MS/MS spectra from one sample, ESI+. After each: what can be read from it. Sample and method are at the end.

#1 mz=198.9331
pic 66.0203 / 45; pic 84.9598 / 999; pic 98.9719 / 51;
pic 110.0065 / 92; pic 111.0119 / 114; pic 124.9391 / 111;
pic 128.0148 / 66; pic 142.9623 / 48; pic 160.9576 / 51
Reads as inorganic or metal-containing ion. (p = 0.80). Observed at 0.7 min.

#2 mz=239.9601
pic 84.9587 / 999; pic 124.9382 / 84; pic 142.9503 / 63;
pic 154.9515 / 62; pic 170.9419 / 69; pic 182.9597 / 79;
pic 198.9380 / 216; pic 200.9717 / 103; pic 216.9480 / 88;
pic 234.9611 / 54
Reads as inorganic or metal-containing ion. (p = 0.80). Observed at 0.7 min.

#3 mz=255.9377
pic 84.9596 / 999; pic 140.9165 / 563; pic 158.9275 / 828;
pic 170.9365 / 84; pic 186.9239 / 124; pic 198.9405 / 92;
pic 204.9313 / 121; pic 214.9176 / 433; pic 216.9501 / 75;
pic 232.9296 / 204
Reads as inorganic or metal-containing ion. (p = 0.80). Observed at 0.7 min.

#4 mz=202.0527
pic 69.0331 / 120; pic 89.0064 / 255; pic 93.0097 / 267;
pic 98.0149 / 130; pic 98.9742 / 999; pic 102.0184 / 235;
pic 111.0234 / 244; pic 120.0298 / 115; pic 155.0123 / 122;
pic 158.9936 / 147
Likely calcium adduct ion: CaC8H13NONa+. (p = 0.56). Observed at 0.8 min.

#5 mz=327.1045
pic 91.0555 / 95 "C7H7+"; pic 95.0454 / 71; pic 103.0574 / 277;
pic 121.0662 / 77 "C8H9O+"; pic 123.0450 / 354 "C7H7O2+"; pic 147.0450 / 999 "C9H7O2+ (loss of C6H12O6)";
pic 148.0491 / 81; pic 163.0387 / 196 "C9H7O3+ (loss of C6H12O5)"; pic 165.0543 / 559 "C9H9O3+ (loss of C6H10O5)";
pic 166.0546 / 70
[M+H]+ of C15H18O8; a weak lead is O=C(O)C=Cc1ccccc1OC1OC(CO)C(O)C(O)C1O or something close to it. Class: Organooxygen compounds. (p = 0.67). Observed at 4.5 min.
Candidates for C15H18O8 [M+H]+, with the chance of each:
O=C(O)C=Cc1ccccc1OC1OC(CO)C(O)C(O)C1O, p=0.67
O=C(C=Cc1ccccc1O)OC1OC(CO)C(O)C(O)C1O, p=0.04
none of these, p=0.29

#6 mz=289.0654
pic 111.0072 / 36; pic 117.0346 / 34; pic 135.0443 / 92 "C8H7O2+ (loss of C7H6O4)";
pic 139.0395 / 31; pic 145.0299 / 115 "C9H5O2+ (loss of C6H8O4)"; pic 153.0182 / 999 "C7H5O4+ (loss of C8H8O2)";
pic 154.0220 / 65; pic 163.0399 / 666 "C9H7O3+ (loss of C6H6O3)"; pic 164.0418 / 54;
pic 179.0328 / 42 "C9H7O4+ (loss of C6H6O2)"
Likely formula C15H12O6 ([M+H]+, ion C15H13O6+). (p = 0.77). Observed at 4.7 min.
Candidates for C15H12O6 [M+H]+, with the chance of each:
Eriodictyol, O=C1CC(c2ccc(O)c(O)c2)Oc2cc(O)cc(O)c21, p=0.26
Okanin, O=C(C=Cc1ccc(O)c(O)c1)c1ccc(O)c(O)c1O, p=0.07
2',3,4,4',6'-pentahydroxychalcone, O=C(C=Cc1ccc(O)c(O)c1)c1c(O)cc(O)cc1O, p=0.04
none of these, p=0.63

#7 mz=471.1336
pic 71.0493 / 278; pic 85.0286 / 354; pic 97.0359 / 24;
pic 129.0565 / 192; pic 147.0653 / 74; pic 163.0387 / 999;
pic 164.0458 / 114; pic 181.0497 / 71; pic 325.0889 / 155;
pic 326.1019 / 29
Reads as metal adduct ion. (p = 0.58). Observed at 5.8 min.

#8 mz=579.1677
pic 71.0482 / 118 "C4H7O+"; pic 85.0294 / 236 "C4H5O2+"; pic 129.0529 / 156 "C6H9O3+";
pic 147.0700 / 114; pic 271.0583 / 999 "C15H11O5+"; pic 272.0650 / 183;
pic 273.0750 / 591 "C15H13O5+"; pic 433.1111 / 283 "C21H21O10+ (loss of C6H10O4)"; pic 434.1111 / 92;
pic 434.2472 / 64
Likely formula C27H30O14 ([M+H]+, ion C27H31O14+). (p = 0.81). Observed at 6.3 min.

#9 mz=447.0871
pic 195.0298 / 92 "C9H7O5+"; pic 219.0289 / 51 "C11H7O5+"; pic 263.0576 / 119;
pic 264.0524 / 42; pic 271.0594 / 999 "C15H11O5+ (loss of C6H8O6)"; pic 272.0673 / 125;
pic 273.0636 / 51; pic 303.0902 / 77; pic 345.0994 / 54 "C18H17O7+ (loss of C3H2O4)";
pic 447.0865 / 42 "C21H19O11+ precursor"
[M+H]+ of C21H18O11; probably apigenin-7-O-glucuronide, O=C(O)C1OC(Oc2cc(O)c3c(=O)cc(-c4ccc(O)cc4)oc3c2)C(O)C(O)C1O or a near isomer. Class: Flavonoids. (p = 0.73). Observed at 6.7 min.
Candidates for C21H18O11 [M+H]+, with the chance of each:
apigenin-7-O-glucuronide, O=C(O)C1OC(Oc2cc(O)c3c(=O)cc(-c4ccc(O)cc4)oc3c2)C(O)C(O)C1O, p=0.17
baicalin, O=C(O)C1OC(Oc2cc3oc(-c4ccccc4)cc(=O)c3c(O)c2O)C(O)C(O)C1O, p=0.08
none of these, p=0.75

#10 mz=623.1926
pic 71.0480 / 31; pic 85.0280 / 51 "C4H5O2+"; pic 129.0569 / 58;
pic 315.0847 / 999 "C17H15O6+"; pic 316.0891 / 183; pic 317.1020 / 102 "C17H17O6+";
pic 477.1370 / 551 "C23H25O11+ (loss of C6H10O4)"; pic 478.1384 / 190; pic 479.1399 / 44;
pic 623.1855 / 47
Likely formula C29H34O15 ([M+H]+, ion C29H35O15+). This scan alone may not settle the call. (p = 0.84). Observed at 7.5 min.
Candidates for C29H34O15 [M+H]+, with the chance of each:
Pectolinarin, COc1ccc(-c2cc(=O)c3c(O)c(OC)c(OC4OC(COC5OC(C)C(O)C(O)C5O)C(O)C(O)C4O)cc3o2)cc1, p=0.07
COc1cc(O)c2c(=O)c(OC)c(-c3ccc(OC4OC(COC5OC(C)C(O)C(O)C5O)C(O)C(O)C4O)cc3)oc2c1, p=0.03
none of these, p=0.90

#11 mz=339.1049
pic 97.0316 / 56; pic 117.0333 / 39; pic 145.0312 / 346;
pic 177.0552 / 999 "C10H9O3+ (loss of C6H10O5)"; pic 178.0583 / 121; pic 195.0674 / 27;
pic 207.0885 / 43 "C8H15O6+ (loss of C8H4O2)"
Tentative composition C16H19O8+. Class: Cinnamic acids and derivatives. (p = 0.79). Observed at 7.7 min.

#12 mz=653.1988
pic 71.0481 / 54 "C4H7O+"; pic 85.0287 / 52 "C4H5O2+"; pic 129.0559 / 49 "C6H9O3+";
pic 147.0652 / 53 "C6H11O4+"; pic 163.0492 / 39; pic 177.0569 / 50;
pic 345.0972 / 999 "C18H17O7+"; pic 346.1034 / 170; pic 507.1549 / 551 "C24H27O12+ (loss of C6H10O4)";
pic 508.1473 / 210
[M+H]+ of C30H36O16; a weak lead is 3',4',5'-Trimethoxytricetin 7-[rhamnosyl-(1->6)-glucoside], COc1cc(-c2cc(=O)c3c(O)cc(OC4OC(COC5OC(C)C(O)C(O)C5O)C(O)C(O)C4O)cc3o2)cc(OC)c1OC or something close to it. Class: Flavonoids. This scan alone may not settle the call. (p = 0.54). Observed at 7.9 min.

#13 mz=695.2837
pic 97.0302 / 354 "C5H5O2+"; pic 167.0340 / 951 "C8H7O4+"; pic 177.0544 / 909 "C10H9O3+";
pic 207.1395 / 180 "C13H19O2+"; pic 208.1398 / 98; pic 245.0765 / 77;
pic 257.1556 / 63 "C17H21O2+"; pic 291.0877 / 999 "C15H15O6+"; pic 292.0945 / 200;
pic 309.0952 / 481 "C15H17O7+"
Tentative composition C34H47O15+. This scan alone may not settle the call. (p = 0.69). Observed at 8.0 min.

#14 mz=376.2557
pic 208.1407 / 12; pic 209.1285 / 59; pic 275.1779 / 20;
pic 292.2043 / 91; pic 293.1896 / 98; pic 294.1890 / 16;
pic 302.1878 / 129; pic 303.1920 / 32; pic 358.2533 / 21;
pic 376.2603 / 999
Tentative composition C21H34N3O3+. Observed at 12.9 min.

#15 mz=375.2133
pic 67.0541 / 168 "C5H7+"; pic 83.0513 / 637; pic 95.0482 / 999 "C6H7O+";
pic 133.1030 / 151 "C10H13+"; pic 191.1455 / 260; pic 201.1301 / 443;
pic 297.1837 / 182 "C20H25O2+ (loss of C2H6O3)"; pic 302.1823 / 200; pic 302.2152 / 175;
pic 315.1988 / 313 "C20H27O3+ (loss of C2H4O2)"
Tentative composition C22H31O5+. (p = 0.80). Observed at 13.2 min.

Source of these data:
Organism or sample type: Myoporum caprarioides
Acquired on: micrOTOF-Q II
Preparation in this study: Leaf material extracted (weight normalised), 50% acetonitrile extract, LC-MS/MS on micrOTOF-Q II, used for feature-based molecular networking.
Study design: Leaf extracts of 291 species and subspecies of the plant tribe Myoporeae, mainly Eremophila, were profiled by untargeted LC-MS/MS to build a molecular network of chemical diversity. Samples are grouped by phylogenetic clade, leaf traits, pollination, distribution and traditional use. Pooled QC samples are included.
Phylogenetic clade: ag
Material: leaf extract
Setting: southwestern temperate
Dataset: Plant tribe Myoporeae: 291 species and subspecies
